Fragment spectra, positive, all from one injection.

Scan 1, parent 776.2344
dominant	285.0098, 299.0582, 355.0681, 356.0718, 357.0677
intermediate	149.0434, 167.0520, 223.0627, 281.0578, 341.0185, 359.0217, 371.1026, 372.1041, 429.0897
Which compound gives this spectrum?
Reads as siloxane background ion. Estimated probability 0.95. Eluted at 9.1 min.

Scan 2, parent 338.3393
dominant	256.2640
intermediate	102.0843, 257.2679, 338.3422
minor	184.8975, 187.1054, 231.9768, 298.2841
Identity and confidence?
Likely N-cyclohexylhexadecanamide, CCCCCCCCCCCCCCCC(=O)NC1CCCCC1 or a close isomer (C22H43NO, [M+H]+). This scan alone may not settle the call. Estimated probability 0.70. Eluted at 8.3 min.
Candidates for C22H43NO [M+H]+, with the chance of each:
N-cyclohexylhexadecanamide, CCCCCCCCCCCCCCCC(=O)NC1CCCCC1: 0.70
not listed: 0.30
Fragment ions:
338.3422 precursor
256.2640 C16H34NO+ (C6H10 lost)

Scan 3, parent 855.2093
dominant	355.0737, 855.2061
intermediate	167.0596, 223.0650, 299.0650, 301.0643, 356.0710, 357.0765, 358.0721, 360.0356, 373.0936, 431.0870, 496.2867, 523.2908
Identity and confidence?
Best ion formula, uncertain: C42H40NaO18+. This scan alone may not settle the call. Estimated probability 0.73. Eluted at 9.5 min.

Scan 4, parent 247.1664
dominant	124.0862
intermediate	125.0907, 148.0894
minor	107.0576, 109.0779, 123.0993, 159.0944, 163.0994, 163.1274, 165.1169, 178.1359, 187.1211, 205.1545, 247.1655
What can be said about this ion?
Best ion formula, uncertain: C12H19N6+. This scan alone may not settle the call. Estimated probability 0.85. Eluted at 12.3 min.
Fragment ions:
247.1655 precursor
124.0862 C6H10N3+ (C6H9N3 lost)

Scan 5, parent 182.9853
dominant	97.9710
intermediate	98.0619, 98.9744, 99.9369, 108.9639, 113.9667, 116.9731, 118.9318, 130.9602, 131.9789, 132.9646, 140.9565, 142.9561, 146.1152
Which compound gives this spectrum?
Reads as inorganic or metal-containing ion. This scan alone may not settle the call. Estimated probability 0.73. Eluted at 12.8 min.

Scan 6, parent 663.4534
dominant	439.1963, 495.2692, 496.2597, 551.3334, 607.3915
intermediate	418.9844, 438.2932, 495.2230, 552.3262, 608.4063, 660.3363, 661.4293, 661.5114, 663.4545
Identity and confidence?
[M+H]+ of C42H63O4P; a weak lead is Tris(2,4-di-tert-butylphenyl)phosphate, CC(C)(C)c1ccc(OP(=O)(Oc2ccc(C(C)(C)C)cc2C(C)(C)C)Oc2ccc(C(C)(C)C)cc2C(C)(C)C)c(C(C)(C)C)c1 or something close to it. Much of the strong signal is not assigned to this ion. Eluted at 10.3 min.

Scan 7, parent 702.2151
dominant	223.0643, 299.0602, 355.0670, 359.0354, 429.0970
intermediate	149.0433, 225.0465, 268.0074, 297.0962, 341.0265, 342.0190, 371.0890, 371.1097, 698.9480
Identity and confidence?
Reads as siloxane background ion. This scan alone may not settle the call. Estimated probability 0.93. Eluted at 8.7 min.

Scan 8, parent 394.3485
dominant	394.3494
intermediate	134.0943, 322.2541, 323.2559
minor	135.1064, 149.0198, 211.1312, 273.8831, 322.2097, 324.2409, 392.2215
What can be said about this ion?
Ion formula C28H44N+; adduct and structure open. This scan alone may not settle the call. Eluted at 9.1 min.

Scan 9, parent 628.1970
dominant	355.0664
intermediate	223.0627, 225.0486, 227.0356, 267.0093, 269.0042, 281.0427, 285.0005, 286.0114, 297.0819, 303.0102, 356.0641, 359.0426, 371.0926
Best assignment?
Reads as siloxane background ion. This scan alone may not settle the call. Estimated probability 0.93. Eluted at 8.3 min.

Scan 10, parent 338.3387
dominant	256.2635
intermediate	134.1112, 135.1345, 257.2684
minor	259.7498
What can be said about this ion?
[M+H]+ of C22H43NO; a weak lead is N-cyclohexylhexadecanamide, CCCCCCCCCCCCCCCC(=O)NC1CCCCC1 or something close to it. This scan alone may not settle the call. Estimated probability 0.70. Eluted at 8.3 min.
Candidates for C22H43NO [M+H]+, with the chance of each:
N-cyclohexylhexadecanamide, CCCCCCCCCCCCCCCC(=O)NC1CCCCC1: 0.70
not listed: 0.30
Fragment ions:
256.2635 C16H34NO+ (C6H10 lost)

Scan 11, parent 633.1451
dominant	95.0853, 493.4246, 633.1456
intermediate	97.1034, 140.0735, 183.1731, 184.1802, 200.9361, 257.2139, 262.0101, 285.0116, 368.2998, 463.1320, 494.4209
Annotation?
Best ion formula, uncertain: C27H30NaO16+. This ion alone may not settle the call. Eluted at 8.3 min.

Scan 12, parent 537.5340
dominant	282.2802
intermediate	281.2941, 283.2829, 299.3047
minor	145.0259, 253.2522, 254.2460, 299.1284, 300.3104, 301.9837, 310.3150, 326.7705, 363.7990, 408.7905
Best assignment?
Best ion formula, uncertain: C34H69N2O2+. This scan alone may not settle the call. Estimated probability 0.72. Eluted at 10.4 min.
Candidates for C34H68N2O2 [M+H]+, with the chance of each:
N-[2-(hexadecanoylamino)ethyl]hexadecanamide, CCCCCCCCCCCCCCCC(=O)NCCNC(=O)CCCCCCCCCCCCCCC: 0.24
2-hexyl-N-[2-(2-hexyldecanoylamino)ethyl]decanamide, CCCCCCCCC(CCCCCC)C(=O)NCCNC(=O)C(CCCCCC)CCCCCCCC: 0.04
not listed: 0.72
Fragment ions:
299.3047 C18H39N2O+
282.2802 C18H36NO+
281.2941 C18H37N2+
254.2460 C16H32NO+

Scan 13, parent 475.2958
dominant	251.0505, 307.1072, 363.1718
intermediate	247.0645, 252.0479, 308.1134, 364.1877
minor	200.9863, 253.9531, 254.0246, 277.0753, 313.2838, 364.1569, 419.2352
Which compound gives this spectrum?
C28H44O4P+; most likely C28H43O4P as [M+H]+. No structure assigned. Estimated probability 0.87. Eluted at 7.2 min.
Candidates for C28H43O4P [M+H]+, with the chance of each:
bis(2,4-ditert-butylphenyl) hydrogen phosphate, CC(C)(C)c1ccc(OP(=O)(O)Oc2ccc(C(C)(C)C)cc2C(C)(C)C)c(C(C)(C)C)c1: 0.30
bis(2,6-ditert-butylphenyl) hydrogen phosphate, CC(C)(C)c1cccc(C(C)(C)C)c1OP(=O)(O)Oc1c(C(C)(C)C)cccc1C(C)(C)C: 0.07
CC(C)(C)CC(C)(C)c1ccc(OP(=O)(O)Oc2ccc(C(C)(C)CC(C)(C)C)cc2)cc1: 0.04
bis(3,5-ditert-butylphenyl) hydrogen phosphate, CC(C)(C)c1cc(OP(=O)(O)Oc2cc(C(C)(C)C)cc(C(C)(C)C)c2)cc(C(C)(C)C)c1: 0.03
not listed: 0.56
Fragment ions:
419.2352 C24H36O4P+ (C4H8 lost)
363.1718 C20H28O4P+ (C8H16 lost)
307.1072 C16H20O4P+ (C12H24 lost)

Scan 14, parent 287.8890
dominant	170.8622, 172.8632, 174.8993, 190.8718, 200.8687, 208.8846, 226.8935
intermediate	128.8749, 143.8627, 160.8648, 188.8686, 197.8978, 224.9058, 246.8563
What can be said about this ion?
Reads as inorganic or metal-containing ion. This scan alone may not settle the call. Estimated probability 0.78. Eluted at 12.6 min.

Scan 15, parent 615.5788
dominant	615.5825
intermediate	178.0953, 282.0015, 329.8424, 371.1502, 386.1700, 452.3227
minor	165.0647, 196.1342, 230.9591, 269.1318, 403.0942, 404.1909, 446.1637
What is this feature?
Best ion formula, uncertain: C38H76N2NaO2+. This ion alone may not settle the call. Eluted at 9.5 min.

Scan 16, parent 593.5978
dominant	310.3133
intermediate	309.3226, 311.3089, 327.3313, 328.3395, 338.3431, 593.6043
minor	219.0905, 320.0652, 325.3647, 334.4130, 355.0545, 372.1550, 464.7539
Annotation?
[M+H]+ of C38H76N2O2; a weak lead is CCCCCCCCCCCCCCCCCC(=O)NCCNC(=O)CCCCCCCCCCCCCCCCC or something close to it. This scan alone may not settle the call. Estimated probability 0.62. Eluted at 9.5 min.
Candidates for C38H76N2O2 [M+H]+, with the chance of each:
CCCCCCCCCCCCCCCCCC(=O)NCCNC(=O)CCCCCCCCCCCCCCCCC: 0.62
CC(C)CCCCCCCCCCCCCCC(=O)NCCNC(=O)CCCCCCCCCCCCCCC(C)C: 0.03
not listed: 0.35
Fragment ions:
593.6043 precursor
338.3431 C22H44NO+
310.3133 C20H40NO+

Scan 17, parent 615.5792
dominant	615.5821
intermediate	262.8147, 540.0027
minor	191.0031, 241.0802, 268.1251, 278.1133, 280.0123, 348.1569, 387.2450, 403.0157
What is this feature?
Ion formula C38H76N2NaO2+; adduct and structure open. This ion alone may not settle the call. Eluted at 9.5 min.

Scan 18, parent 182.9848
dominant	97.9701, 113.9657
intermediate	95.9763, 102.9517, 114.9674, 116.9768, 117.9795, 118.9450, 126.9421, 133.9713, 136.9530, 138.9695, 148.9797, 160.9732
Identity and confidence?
Reads as inorganic or metal-containing ion. This scan alone may not settle the call. Estimated probability 0.78. Eluted at 12.9 min.

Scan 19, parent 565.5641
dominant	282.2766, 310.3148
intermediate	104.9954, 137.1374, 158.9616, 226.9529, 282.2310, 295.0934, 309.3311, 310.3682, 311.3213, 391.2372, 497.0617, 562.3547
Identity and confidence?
Best ion formula, uncertain: C36H73N2O2+. This scan alone may not settle the call. Much of the strong signal is not assigned to this ion. Eluted at 11.4 min.

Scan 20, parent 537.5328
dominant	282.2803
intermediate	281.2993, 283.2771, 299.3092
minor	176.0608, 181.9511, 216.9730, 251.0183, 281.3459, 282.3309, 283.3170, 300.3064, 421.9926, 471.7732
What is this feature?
Best ion formula, uncertain: C34H69N2O2+. This scan alone may not settle the call. Estimated probability 0.72. Eluted at 10.4 min.
Candidates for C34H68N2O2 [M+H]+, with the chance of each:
N-[2-(hexadecanoylamino)ethyl]hexadecanamide, CCCCCCCCCCCCCCCC(=O)NCCNC(=O)CCCCCCCCCCCCCCC: 0.24
2-hexyl-N-[2-(2-hexyldecanoylamino)ethyl]decanamide, CCCCCCCCC(CCCCCC)C(=O)NCCNC(=O)C(CCCCCC)CCCCCCCC: 0.04
not listed: 0.72
Fragment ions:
283.2771 C17H35N2O+
282.2803 C18H36NO+

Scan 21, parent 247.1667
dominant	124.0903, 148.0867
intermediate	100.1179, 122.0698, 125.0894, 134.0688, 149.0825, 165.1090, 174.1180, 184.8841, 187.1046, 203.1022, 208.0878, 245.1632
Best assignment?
Best ion formula, uncertain: C12H19N6+. This scan alone may not settle the call. Much of the strong signal is not assigned to this ion. Eluted at 12.3 min.

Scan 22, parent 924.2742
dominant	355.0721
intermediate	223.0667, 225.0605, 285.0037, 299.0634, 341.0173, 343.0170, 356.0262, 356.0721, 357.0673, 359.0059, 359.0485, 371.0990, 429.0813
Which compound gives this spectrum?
Reads as siloxane background ion. This scan alone may not settle the call. Estimated probability 0.93. Eluted at 10.0 min.

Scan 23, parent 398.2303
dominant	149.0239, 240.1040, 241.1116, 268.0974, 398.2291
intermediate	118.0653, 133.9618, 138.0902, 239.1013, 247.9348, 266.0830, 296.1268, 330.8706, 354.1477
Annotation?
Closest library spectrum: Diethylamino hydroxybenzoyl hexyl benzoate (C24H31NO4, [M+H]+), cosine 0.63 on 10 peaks; too weak to name it. By mass alone: 118.0653 C8H8N+. Eluted at 7.3 min.

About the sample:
Source: Vibrio mediterranei
MS platform: maXis
Run details: material: bacterial culture; method: C18 reversed phase, ESI positive, maXis Q-TOF; setting: 28 °C; treatment: monoculture
Data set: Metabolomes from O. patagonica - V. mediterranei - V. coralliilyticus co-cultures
Keywords: Coral, vibrio, Coral bleaching
